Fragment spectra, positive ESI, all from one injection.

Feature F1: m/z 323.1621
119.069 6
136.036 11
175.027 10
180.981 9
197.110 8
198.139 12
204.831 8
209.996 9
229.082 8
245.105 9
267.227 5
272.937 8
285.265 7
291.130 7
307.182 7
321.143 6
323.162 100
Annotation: Composition C19H24NaO3+; not identified further. Another ion of the same compound would help confirm this. Eluted at 3.6 min.

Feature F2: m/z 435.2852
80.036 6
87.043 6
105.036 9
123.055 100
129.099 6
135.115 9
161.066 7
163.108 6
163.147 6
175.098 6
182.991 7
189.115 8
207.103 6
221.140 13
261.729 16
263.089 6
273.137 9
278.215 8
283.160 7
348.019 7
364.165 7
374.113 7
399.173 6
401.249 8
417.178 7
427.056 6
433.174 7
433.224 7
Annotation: Low-mass fragments fit 163.147 C12H19+, 87.043 C4H7O2+. Formula: undetermined. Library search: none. Eluted at 3.7 min.

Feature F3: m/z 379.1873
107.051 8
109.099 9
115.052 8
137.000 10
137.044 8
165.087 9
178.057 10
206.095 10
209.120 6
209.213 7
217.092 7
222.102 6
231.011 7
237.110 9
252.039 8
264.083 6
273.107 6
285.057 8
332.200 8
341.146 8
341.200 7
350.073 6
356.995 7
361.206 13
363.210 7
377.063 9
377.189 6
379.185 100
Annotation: Composition C22H28NaO4+; not identified further. Another ion of the same compound would help confirm this. Eluted at 4.1 min.

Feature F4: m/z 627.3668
129.055 5 C6H9O3+
133.088 5
170.966 4
198.131 5
243.947 7
265.047 6
289.947 7
290.031 4
290.940 4
297.075 4
325.178 100 C21H25O3+
326.184 18
333.143 4
343.188 13 C21H27O4+
345.226 4
355.965 4
372.994 4
394.973 4
415.934 4
418.968 4
443.107 5
451.293 4
537.404 5
542.005 5
567.338 4
624.034 39
625.033 11
625.352 4
Annotation: Tentative composition C40H51O6+. Eluted at 3.8 min.

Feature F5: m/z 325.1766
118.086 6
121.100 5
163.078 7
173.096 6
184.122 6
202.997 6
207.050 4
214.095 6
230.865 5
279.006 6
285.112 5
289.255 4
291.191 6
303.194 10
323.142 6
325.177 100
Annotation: Composition C19H26NaO3+; not identified further. Another ion of the same compound would help confirm this. Eluted at 3.8 min.

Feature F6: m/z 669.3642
179.059 6
193.117 6
211.156 6
213.127 10 C15H17O+
225.170 7
227.143 5 C16H19O+
247.084 5
269.081 5 C16H13O4+
271.164 20
273.153 9
289.179 12 C18H25O3+
326.188 5
335.183 100 C19H27O5+
336.184 28
351.163 8 C15H27O9+
369.207 9
409.489 5
413.111 5
457.093 5
527.160 6
587.263 5
589.224 7
603.054 7
610.335 5
622.020 15
629.243 5
634.660 7
669.359 16 C38H53O10+ precursor
Annotation: Tentative composition C38H53O10+. This scan alone may not settle the call. Eluted at 3.7 min.

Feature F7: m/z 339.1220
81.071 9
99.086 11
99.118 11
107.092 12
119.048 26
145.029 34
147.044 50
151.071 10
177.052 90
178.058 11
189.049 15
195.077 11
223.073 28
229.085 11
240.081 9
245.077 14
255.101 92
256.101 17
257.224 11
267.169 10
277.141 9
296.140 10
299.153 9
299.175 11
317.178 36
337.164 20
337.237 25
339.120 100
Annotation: Likely Demethoxycurcumin, COc1cc(C=CC(=O)CC(=O)C=Cc2ccc(O)cc2)ccc1O or a close isomer (C20H18O5, [M+H]+). Eluted at 4.9 min.

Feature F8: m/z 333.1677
85.098 5
99.043 6 C5H7O2+
121.063 100 C8H9O+
122.065 11
130.077 9
147.079 20 C10H11O+
153.086 7
159.080 12 C11H11O+
168.133 6
169.098 6
171.079 6 C12H11O+
173.097 9
211.070 6
225.131 6
227.061 7
227.140 9
228.153 6
233.136 5
269.155 25
270.153 8
277.197 6
287.161 88 C18H23O3+
288.162 22
297.143 12
303.015 6
315.165 5
331.230 6
333.169 41 C19H25O5+ precursor
Annotation: Tentative composition C19H25O5+. This scan alone may not settle the call. Eluted at 3.6 min.

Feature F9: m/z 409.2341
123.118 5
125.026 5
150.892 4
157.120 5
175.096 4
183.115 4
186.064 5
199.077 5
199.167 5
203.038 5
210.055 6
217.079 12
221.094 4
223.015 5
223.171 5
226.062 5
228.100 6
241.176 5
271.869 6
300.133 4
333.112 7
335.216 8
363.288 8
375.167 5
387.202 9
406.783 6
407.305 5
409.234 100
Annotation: Composition C24H34NaO4+; not identified further. Another ion of the same compound would help confirm this. Eluted at 4.7 min.

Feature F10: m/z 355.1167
118.035 6
130.072 12
132.078 7
139.035 8
145.027 21 C9H5O2+
145.099 19
149.139 8
155.109 10
159.114 9
161.095 9 C11H13O+
177.053 100 C10H9O3+
178.058 10
203.070 7 C12H11O3+
210.091 8
225.086 7
232.120 7
259.092 32
267.087 8
281.163 10
282.113 7
285.115 8
323.259 7
327.159 7
328.122 7
331.301 8
337.104 7 C20H17O5+
353.179 26
353.226 8
Annotation: Tentative composition C20H19O6+. Eluted at 4.5 min.

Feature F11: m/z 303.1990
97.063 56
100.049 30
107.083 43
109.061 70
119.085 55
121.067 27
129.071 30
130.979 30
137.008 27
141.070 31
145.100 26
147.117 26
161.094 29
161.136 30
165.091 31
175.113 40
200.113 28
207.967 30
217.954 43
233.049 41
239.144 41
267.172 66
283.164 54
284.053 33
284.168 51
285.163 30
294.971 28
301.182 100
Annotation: Formula: undetermined. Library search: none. Eluted at 3.7 min.

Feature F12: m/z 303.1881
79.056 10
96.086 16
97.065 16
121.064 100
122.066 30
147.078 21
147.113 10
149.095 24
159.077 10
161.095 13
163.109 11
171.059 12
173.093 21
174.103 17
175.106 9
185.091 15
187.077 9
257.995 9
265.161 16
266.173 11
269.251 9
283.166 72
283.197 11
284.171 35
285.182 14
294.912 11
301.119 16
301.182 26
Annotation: Low-mass fragments fit 97.065 C6H9O+. Formula: undetermined. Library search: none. Eluted at 3.7 min.

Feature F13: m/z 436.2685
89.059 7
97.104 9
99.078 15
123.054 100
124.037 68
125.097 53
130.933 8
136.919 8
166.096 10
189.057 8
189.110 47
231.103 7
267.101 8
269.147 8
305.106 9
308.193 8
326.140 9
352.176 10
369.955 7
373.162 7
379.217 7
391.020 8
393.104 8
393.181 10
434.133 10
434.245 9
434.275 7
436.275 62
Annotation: Low-mass fragments fit 166.096 C8H12N3O+, 89.059 C4H9O2+. Formula: undetermined. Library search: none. Eluted at 3.7 min.

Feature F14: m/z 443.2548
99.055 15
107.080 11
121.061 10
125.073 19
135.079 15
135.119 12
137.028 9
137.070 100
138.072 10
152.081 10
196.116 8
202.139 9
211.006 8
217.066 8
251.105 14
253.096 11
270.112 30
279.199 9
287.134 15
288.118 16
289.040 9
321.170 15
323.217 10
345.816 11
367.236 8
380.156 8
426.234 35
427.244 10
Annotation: Low-mass fragments fit 152.081 C7H10N3O+, 107.080 C3H11N2O2+, 99.055 C4H7N2O+. Formula: undetermined. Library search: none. Eluted at 4.6 min.

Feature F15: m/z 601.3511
103.035 7
121.065 13 C8H9O+
141.055 7 C7H9O3+
143.049 8 C10H7O+
149.096 14 C10H13O+
175.111 7 C12H15O+
213.120 8
233.134 7
244.087 8
265.162 11
283.168 30 C19H23O2+
284.177 16 C19H24O2+•
287.061 7
293.003 10
301.180 100 C19H25O3+
302.176 18
302.243 8
303.121 8 C17H19O5+
308.952 8
342.176 12
427.006 8
427.246 7 C26H35O5+
463.048 13
494.301 8
516.970 9
548.705 9
599.208 8
599.320 11
Annotation: Tentative composition C38H49O6+. Eluted at 3.6 min.

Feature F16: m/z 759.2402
127.075 8 C7H11O2+
139.114 7
145.027 5 C9H5O2+
171.137 19 C10H19O2+
173.101 5
175.076 7 C11H11O2+
177.095 6
215.126 6
241.178 6 C14H25O3+
353.242 6
369.131 19
370.136 7
391.116 100
392.113 30
393.127 8
399.148 6 C15H27O12+
409.083 6
409.122 28
409.234 8
443.304 7
457.268 7
479.353 7
484.105 6
572.158 8
637.281 6
641.237 6 C37H37O10+
739.440 6
741.911 6
Annotation: Composition C42H40NaO12+; not identified further. This scan alone may not settle the call. Eluted at 5.0 min.

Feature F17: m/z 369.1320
89.059 4
118.076 3
143.106 2
145.028 32 C9H5O2+
146.032 2
148.054 2
149.059 3
151.076 5
161.057 7
175.074 7 C11H11O2+
177.053 100 C10H9O3+ feruloyl acylium
178.033 2
178.062 6
203.068 4
221.079 4
245.047 4
253.088 9
259.101 3
261.133 3
277.213 2
285.075 2
285.112 18 C17H17O4+
286.113 3
311.162 2
334.237 3
339.217 2
367.168 3
369.134 22 C21H21O6+ precursor
Annotation: [M+H]+ of C21H20O6, probably curcumin, COc1cc(C=CC(=O)CC(=O)C=Cc2ccc(O)c(OC)c2)ccc1O. Eluted at 4.1 min.
Candidates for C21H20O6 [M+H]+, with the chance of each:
- curcumin, COc1cc(C=CC(=O)CC(=O)C=Cc2ccc(O)c(OC)c2)ccc1O, p=0.83
- not listed, p=0.17

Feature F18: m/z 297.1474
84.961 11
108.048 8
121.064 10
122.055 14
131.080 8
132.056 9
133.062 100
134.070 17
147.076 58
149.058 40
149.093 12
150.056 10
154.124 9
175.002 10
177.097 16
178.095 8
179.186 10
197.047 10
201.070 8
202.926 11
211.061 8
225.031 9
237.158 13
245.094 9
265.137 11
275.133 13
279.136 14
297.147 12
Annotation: Tentative composition C19H21O3+. Some main peaks are unassigned, so the spectrum may be mixed. Eluted at 3.9 min.

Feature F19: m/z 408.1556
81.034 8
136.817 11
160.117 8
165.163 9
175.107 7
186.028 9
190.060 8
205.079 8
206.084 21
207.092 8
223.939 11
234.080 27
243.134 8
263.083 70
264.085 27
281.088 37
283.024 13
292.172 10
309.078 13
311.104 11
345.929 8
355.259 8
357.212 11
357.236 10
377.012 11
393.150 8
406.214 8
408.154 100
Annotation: Tentative composition C22H22N3O5+. This scan alone may not settle the call. Eluted at 4.5 min.

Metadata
Organism: Homo sapiens
Acquired on: maXis impact HD
Preparation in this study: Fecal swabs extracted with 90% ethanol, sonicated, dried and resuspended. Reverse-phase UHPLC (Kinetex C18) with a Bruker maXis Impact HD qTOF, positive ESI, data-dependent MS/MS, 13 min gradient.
Extract: 90% ethanol-water
Method: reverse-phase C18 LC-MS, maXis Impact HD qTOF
Material: stool (fecal swab)
Study: American Gut Phase 1 - Metabolomics
